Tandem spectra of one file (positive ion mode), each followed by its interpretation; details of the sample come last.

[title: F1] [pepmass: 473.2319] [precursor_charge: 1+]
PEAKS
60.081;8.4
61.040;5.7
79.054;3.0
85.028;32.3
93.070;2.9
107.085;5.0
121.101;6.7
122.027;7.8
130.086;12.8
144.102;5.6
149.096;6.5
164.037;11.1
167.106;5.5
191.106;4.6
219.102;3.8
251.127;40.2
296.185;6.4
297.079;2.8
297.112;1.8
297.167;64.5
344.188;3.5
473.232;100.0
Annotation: Ion formula probably C22H37N2O7S+. Elutes at 10.9 min.
Ranked candidates for C22H36N2O7S [M+H]+: CCC=CCC=CC(CC(=O)OC(CC(=O)[O-])C[N+](C)(C)C)SCC(NC(C)=O)C(=O)O (in silico), p=0.13; other, p=0.87
Peak assignments: 60.081 C3H10N+; 79.054 C6H7+; 85.028 C4H5O2+; 93.070 C7H9+; 107.085 C8H11+; 121.101 C9H13+; 122.027 C3H8NO2S+; 130.086 C6H12NO2+; 144.102 C7H14NO2+; 149.096 C10H13O+; 164.037 C5H10NO3S+; 167.106 C10H15O2+; 191.106 C12H15O2+; 219.102 C13H15O3+; 251.127 C14H19O4+; 296.185 C16H26NO4+; 297.079 C14H17O5S+; 297.167 C20H25S+; 344.188 C17H30NO4S+; 473.232 C22H37N2O7S+ precursor

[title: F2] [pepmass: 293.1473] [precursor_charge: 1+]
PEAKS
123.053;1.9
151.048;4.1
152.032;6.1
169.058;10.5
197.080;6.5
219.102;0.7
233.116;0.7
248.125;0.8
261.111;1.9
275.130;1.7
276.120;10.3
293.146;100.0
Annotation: Tentatively the lipid FA 8:1 amide of glutamine (C13H22N2O4, [M+Na]+). Elutes at 11.0 min.
Peak assignments: 123.053 C4H8N2NaO+; 151.048 C5H8N2NaO2+; 152.032 C5H7NNaO3+; 169.058 C5H10N2NaO3+; 197.080 C10H13O4+ loss of C3H9N2Na; 219.102 C13H15O3+ loss of H7N2NaO; 248.125 C12H19NNaO3+ loss of CH3NO; 276.120 C13H19NNaO4+ loss of NH3; 293.146 C13H22N2NaO4+ precursor

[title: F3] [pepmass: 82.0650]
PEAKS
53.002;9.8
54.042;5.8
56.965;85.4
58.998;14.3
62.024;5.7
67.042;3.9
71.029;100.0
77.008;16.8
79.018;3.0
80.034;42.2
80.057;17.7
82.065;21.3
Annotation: Composition C5H8N+; not identified further. Another ion of the same compound would help confirm this. Much of the strong signal is not assigned to this ion. Elutes at 11.0 min.

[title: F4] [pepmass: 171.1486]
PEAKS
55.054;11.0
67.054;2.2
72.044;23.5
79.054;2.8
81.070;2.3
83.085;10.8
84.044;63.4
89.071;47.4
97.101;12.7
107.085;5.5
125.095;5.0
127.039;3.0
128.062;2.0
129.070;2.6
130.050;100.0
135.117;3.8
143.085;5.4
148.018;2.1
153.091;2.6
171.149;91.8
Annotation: Likely formula C9H18N2O ([M+H]+, ion C9H19N2O+). This scan alone may not settle the call. Elutes at 11.1 min.
Peak assignments: 55.054 C4H7+; 72.044 C3H6NO+ loss of C6H13N; 83.085 C6H11+ loss of C3H8N2O; 84.044 C4H6NO+ loss of C5H13N; 89.071 C3H9N2O+ loss of C6H10; 97.101 C7H13+ loss of C2H6N2O; 107.085 C8H11+ loss of CH8N2O; 125.095 C8H13O+ loss of CH6N2; 171.149 C9H19N2O+ precursor

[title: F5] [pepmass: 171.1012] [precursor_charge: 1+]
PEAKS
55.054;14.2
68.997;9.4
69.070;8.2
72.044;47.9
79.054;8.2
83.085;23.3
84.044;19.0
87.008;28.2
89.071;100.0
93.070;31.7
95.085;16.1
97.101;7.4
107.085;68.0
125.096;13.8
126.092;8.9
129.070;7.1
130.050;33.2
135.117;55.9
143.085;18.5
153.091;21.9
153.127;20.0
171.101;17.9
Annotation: Composition C9H15O3+; not identified further. Elutes at 11.0 min.

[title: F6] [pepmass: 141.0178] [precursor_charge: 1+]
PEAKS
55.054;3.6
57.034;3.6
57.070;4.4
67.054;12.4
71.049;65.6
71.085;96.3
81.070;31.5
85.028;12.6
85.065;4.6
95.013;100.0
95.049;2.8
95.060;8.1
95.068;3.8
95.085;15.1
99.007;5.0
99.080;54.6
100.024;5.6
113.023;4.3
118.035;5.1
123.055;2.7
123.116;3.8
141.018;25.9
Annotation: Composition C6H5O4+; not identified further. Elutes at 10.9 min.

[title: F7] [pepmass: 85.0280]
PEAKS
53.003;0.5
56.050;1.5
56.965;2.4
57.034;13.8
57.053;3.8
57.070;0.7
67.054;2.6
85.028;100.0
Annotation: Likely formula C4H4O2 ([M+H]+, ion C4H5O2+). Elutes at 11.1 min.
Peak assignments: 57.034 C3H5O+ loss of CO; 85.028 C4H5O2+ precursor

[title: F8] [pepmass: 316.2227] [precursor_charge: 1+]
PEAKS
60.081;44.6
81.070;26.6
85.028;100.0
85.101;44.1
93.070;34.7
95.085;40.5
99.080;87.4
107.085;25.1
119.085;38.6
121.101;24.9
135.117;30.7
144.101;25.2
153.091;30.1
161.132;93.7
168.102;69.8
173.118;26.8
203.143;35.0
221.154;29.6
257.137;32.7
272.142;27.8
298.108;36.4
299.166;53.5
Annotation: Ion formula probably C15H30N3O4+. This spectrum alone may not be enough to confirm it. Elutes at 11.1 min.
Peak assignments: 60.081 C3H10N+; 81.070 C6H9+; 85.028 C4H5O2+; 85.101 C6H13+; 93.070 C7H9+; 95.085 C7H11+; 99.080 C6H11O+; 107.085 C8H11+; 119.085 C9H11+; 121.101 C9H13+; 135.117 C10H15+; 144.101 C7H14NO2+; 153.091 C9H13O2+; 161.132 C12H17+; 168.102 C9H14NO2+; 173.118 C9H17O3+; 203.143 C14H19O+; 221.154 C14H21O2+ loss of CH9N3O2

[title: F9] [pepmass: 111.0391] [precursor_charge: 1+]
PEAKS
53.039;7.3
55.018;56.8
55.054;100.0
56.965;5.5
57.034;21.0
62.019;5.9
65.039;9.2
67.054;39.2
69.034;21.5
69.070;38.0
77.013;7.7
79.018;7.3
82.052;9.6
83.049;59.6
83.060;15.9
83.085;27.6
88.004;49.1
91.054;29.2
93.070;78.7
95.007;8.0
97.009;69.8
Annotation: No annotation. Elutes at 11.0 min.

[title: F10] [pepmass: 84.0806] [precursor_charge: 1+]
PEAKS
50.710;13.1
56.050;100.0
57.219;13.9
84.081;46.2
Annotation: Composition C5H10N+; not identified further. This scan alone may not settle the call. Elutes at 11.0 min.
Peak assignments: 56.050 C3H6N+ loss of C2H4; 84.081 C5H10N+ precursor

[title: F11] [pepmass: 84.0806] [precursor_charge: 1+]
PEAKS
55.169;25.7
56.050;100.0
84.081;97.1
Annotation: Composition C5H10N+; not identified further. This scan alone may not settle the call. Elutes at 10.9 min.
Ranked candidates for C5H11NO [M+H-H2O]+: Prolinol, OCC1CCCN1, p=0.08; piperidin-4-ol, OC1CCNCC1, p=0.03; other, p=0.89
Peak assignments: 56.050 C3H6N+ loss of C2H4; 84.081 C5H10N+ precursor

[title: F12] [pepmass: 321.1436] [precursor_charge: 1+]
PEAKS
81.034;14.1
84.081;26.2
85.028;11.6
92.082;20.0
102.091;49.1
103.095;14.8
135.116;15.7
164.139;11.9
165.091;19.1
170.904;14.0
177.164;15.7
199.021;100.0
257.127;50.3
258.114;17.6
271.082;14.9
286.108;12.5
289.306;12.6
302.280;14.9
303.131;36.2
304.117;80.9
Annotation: Ion formula probably C16H21N2O5+. Elutes at 11.0 min.
Peak assignments: 81.034 C5H5O+; 84.081 C5H10N+; 85.028 C4H5O2+; 102.091 C5H12NO+; 135.116 C10H15+; 165.091 C10H13O2+; 177.164 C13H21+; 257.127 C15H17N2O2+ loss of CH2O2 + H2O; 286.108 C16H16NO4+ loss of H2O + NH3; 304.117 C16H18NO5+ loss of NH3

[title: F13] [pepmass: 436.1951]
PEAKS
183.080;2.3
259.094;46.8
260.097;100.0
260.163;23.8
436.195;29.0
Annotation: Composition C22H30NO8+; not identified further. This scan alone may not settle the call. Much of the strong signal is not assigned to this ion. Elutes at 10.8 min.

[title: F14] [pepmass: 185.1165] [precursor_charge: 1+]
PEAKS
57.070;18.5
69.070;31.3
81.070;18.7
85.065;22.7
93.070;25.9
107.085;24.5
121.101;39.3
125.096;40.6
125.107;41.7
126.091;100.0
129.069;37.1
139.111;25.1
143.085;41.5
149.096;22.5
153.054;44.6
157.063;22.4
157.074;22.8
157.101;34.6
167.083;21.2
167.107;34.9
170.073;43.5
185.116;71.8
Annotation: Precursor loses H2O to 167.107, CH2O2 to 139.111, C2H4O2 to 125.096, CH2O2 + H2O to 121.101. By mass alone: 167.107 C10H15O2+, 139.111 C9H15O+, 126.091 C7H12NO+, 125.107 C7H13N2+, 125.096 C8H13O+, 121.101 C9H13+, 107.085 C8H11+, 93.070 C7H9+, 85.065 C5H9O+, 81.070 C6H9+, 69.070 C5H9+, 57.070 C4H9+. Elutes at 11.0 min.

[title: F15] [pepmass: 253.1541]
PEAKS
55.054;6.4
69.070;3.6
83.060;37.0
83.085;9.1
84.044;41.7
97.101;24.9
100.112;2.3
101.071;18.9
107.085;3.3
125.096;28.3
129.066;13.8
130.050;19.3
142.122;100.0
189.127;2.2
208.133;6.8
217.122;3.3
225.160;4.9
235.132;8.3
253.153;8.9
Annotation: Ion formula probably C13H21N2O3+. Elutes at 11.1 min.
Peak assignments: 55.054 C4H7+; 83.060 C4H7N2+; 83.085 C6H11+; 84.044 C4H6NO+; 97.101 C7H13+; 101.071 C4H9N2O+; 125.096 C8H13O+; 129.066 C5H9N2O2+; 130.050 C5H8NO3+; 142.122 C8H16NO+; 208.133 C12H18NO2+ loss of CH3NO; 225.160 C12H21N2O2+ loss of CO; 253.153 C13H21N2O3+ precursor

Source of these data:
Sample origin: Homo sapiens
Treatment: smokers
Material: urine
Method: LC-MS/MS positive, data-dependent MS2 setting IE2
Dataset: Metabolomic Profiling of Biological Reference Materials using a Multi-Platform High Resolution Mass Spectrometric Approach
Keywords: Metabolomics, Biofluid
